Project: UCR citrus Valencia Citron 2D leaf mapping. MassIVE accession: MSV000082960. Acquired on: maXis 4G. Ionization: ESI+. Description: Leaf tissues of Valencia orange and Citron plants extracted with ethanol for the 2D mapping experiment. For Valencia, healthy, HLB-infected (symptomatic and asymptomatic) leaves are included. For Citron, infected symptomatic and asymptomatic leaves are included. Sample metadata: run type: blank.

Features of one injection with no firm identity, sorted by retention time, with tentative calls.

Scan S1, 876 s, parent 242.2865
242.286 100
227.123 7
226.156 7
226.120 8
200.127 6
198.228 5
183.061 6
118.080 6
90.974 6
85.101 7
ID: The ion is C16H36N+. This scan alone may not settle the call.

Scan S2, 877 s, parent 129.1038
129.101 100 C6H13N2O+ precursor
119.975 12
118.967 9
88.076 11 C4H10NO+ (C2H3N lost)
87.092 32 C4H11N2+ (C2H2O lost)
87.001 11
ID: Ion formula probably C6H13N2O+.

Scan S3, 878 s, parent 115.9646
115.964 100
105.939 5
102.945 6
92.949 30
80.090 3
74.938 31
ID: Likely nickel adduct ion: NiC2H4NO+.

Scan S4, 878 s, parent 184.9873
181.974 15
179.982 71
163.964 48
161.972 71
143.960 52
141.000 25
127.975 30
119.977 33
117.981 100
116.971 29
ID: Likely inorganic or metal-containing ion.

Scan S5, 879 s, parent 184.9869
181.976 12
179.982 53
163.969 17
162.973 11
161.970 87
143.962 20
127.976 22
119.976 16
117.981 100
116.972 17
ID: Likely inorganic or metal-containing ion.

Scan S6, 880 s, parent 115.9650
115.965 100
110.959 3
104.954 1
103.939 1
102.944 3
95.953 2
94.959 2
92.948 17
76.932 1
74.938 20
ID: Likely inorganic or metal-containing ion.

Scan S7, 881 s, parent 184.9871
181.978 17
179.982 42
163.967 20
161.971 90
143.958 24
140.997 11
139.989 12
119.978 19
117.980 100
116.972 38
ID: Likely inorganic or metal-containing ion.

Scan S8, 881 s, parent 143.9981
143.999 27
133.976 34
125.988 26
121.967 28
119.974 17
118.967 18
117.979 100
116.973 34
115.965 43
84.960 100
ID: Likely inorganic or metal-containing ion.
